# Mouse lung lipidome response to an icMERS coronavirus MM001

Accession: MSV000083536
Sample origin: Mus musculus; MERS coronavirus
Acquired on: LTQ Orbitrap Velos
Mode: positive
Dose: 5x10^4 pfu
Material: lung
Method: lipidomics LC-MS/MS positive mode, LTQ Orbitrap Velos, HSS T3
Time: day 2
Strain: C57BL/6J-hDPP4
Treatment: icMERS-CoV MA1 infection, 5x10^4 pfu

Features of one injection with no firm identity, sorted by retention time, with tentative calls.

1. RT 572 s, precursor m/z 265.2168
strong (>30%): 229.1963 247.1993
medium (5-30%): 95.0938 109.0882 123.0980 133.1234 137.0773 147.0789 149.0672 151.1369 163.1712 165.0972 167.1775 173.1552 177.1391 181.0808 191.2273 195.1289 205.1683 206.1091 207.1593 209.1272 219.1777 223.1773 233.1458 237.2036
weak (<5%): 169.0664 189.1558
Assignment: Ion formula C17H29O2+; adduct and structure open. A better scan would help confirm this. Some main peaks are unassigned, so the spectrum may be mixed.

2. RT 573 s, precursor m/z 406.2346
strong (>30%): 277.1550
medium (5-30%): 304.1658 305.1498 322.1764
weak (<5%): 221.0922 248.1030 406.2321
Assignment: Ranked ion formulas (unconfirmed): C19H37NO6P+, score 0.28.

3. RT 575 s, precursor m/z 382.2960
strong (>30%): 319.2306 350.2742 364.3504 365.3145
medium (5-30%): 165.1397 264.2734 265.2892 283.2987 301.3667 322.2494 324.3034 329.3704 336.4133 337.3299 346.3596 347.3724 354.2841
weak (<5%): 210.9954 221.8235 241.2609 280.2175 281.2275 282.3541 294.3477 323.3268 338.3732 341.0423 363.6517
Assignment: Best ion formula, uncertain: C22H40NO4+. A better scan would help confirm this. Some main peaks are unassigned, so the spectrum may be mixed.

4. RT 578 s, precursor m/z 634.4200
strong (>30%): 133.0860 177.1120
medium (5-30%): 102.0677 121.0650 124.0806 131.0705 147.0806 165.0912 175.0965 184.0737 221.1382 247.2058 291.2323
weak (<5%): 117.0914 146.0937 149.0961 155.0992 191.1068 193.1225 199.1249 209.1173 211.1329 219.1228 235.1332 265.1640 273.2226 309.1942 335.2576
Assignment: Ranked ion formulas (unconfirmed): C36H61NO6P+, score 0.16.

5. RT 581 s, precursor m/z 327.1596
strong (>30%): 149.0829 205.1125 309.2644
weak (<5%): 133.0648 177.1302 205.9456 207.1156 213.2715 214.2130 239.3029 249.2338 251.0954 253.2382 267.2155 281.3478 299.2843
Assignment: Ion formula C20H23O4+; adduct and structure open. A better scan would help confirm this. Some main peaks are unassigned, so the spectrum may be mixed.

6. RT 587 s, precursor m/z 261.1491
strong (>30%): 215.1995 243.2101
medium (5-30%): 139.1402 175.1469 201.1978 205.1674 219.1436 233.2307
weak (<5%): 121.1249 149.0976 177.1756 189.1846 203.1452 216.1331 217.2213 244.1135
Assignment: Ion formula C16H21O3+; adduct and structure open. A better scan would help confirm this. Some main peaks are unassigned, so the spectrum may be mixed.

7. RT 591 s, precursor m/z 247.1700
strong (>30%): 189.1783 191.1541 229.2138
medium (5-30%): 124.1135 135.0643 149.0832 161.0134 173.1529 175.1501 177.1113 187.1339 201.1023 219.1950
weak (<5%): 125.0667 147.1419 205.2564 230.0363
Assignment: Ion formula C16H23O2+; adduct and structure open. A better scan would help confirm this. Some main peaks are unassigned, so the spectrum may be mixed.

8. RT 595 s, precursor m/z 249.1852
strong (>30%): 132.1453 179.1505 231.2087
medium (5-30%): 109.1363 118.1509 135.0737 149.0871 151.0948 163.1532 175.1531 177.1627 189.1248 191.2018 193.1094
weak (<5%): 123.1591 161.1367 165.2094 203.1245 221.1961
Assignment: Ion formula C16H25O2+; adduct and structure open. A better scan would help confirm this. Some main peaks are unassigned, so the spectrum may be mixed.

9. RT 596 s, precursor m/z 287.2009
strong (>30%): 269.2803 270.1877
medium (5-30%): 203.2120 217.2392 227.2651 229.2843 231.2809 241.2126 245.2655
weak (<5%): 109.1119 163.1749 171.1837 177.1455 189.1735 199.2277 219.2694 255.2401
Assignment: Ion formula C19H27O2+; adduct and structure open. A better scan would help confirm this. Some main peaks are unassigned, so the spectrum may be mixed.

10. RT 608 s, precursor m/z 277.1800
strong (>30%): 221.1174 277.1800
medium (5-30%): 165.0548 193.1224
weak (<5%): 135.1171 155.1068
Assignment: Likely formula C17H24O3 ([M+H]+, ion C17H25O3+). (p = 0.81).
Peak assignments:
277.1800 precursor
221.1174 C13H17O3+ (C4H8 lost)
193.1224 C12H17O2+ (C5H8O lost)
165.0548 C9H9O3+ (C8H16 lost)

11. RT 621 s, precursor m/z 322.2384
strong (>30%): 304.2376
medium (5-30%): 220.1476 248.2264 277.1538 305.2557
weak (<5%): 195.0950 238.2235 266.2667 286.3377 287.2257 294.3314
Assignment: Ion formula C19H32NO3+; adduct and structure open. A better scan would help confirm this. Some main peaks are unassigned, so the spectrum may be mixed.

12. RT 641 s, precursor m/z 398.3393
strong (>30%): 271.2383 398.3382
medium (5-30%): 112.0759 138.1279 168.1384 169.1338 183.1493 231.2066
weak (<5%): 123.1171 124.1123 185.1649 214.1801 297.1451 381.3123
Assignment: Ranked ion formulas (unconfirmed): C22H44N3O3+, score 0.66. The first would be C22H43N3O3 as [M+H]+. Under C22H44N3O3+: peaks explained: 271.2383 C15H31N2O2+, 231.2066 C12H27N2O2+, 185.1649 C10H21N2O+, 183.1493 C10H19N2O+, 169.1338 C9H17N2O+, 168.1384 C10H18NO+, 138.1279 C9H16N+, 124.1123 C8H14N+, 123.1171 C9H15+, 112.0759 C6H10NO+.

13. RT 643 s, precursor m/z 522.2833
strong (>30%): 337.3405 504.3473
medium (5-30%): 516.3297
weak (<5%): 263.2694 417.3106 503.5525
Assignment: Ion formula C24H45NO9P+; adduct and structure open. A better scan would help confirm this. Some main peaks are unassigned, so the spectrum may be mixed.

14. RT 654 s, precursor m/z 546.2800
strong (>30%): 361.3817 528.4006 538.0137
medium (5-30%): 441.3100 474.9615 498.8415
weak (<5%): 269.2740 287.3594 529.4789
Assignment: Ion formula C26H45NO9P+; adduct and structure open. A better scan would help confirm this. Some main peaks are unassigned, so the spectrum may be mixed.

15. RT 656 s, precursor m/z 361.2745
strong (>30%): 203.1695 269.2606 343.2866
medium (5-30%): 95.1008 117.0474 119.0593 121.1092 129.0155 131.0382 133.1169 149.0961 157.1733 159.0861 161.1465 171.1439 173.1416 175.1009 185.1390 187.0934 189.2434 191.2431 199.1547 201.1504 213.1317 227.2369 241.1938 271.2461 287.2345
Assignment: Ion formula C23H37O3+; adduct and structure open. A better scan would help confirm this. Some main peaks are unassigned, so the spectrum may be mixed.

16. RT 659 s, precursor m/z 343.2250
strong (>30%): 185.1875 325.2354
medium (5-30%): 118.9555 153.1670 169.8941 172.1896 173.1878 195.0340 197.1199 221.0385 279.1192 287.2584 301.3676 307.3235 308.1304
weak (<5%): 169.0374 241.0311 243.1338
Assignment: Best ion formula, uncertain: C22H31O3+. A better scan would help confirm this. Some main peaks are unassigned, so the spectrum may be mixed.

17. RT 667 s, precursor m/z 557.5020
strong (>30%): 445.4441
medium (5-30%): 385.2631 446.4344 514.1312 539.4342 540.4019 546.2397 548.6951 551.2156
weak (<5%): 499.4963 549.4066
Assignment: Ranked ion formulas (unconfirmed): C36H65N2O2+, score 0.31.

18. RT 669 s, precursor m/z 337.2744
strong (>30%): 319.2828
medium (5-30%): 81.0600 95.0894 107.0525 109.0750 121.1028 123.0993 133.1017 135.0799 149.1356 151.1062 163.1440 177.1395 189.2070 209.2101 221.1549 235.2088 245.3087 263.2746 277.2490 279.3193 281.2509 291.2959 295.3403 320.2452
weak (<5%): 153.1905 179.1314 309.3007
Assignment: Best ion formula, uncertain: C21H37O3+. Some main peaks are unassigned, so the spectrum may be mixed.

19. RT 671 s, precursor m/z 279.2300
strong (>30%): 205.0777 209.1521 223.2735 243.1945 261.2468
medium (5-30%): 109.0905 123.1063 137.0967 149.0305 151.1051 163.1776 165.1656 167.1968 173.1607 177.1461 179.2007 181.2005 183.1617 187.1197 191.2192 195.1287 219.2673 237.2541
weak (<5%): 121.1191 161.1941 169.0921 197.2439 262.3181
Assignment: Best ion formula, uncertain: C18H31O2+. A better scan would help confirm this. Some main peaks are unassigned, so the spectrum may be mixed.
